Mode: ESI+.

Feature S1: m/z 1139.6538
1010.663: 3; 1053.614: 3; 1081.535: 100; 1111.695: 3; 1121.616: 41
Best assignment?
Ion formula probably C60H92KN8O11+. Another ion of the same compound would help confirm this. Much of the strong signal is not assigned to this ion. Retention 2904 s. CE 35.

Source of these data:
Source given for the study: Brassica oleracea var. capitata
Mass spectrometer: LTQ-FT (Thermo Fisher Scientific)
This injection: organism: Brassica oleracea var. capitata; tissue: leaf; cultivar: Kanroku
Dataset: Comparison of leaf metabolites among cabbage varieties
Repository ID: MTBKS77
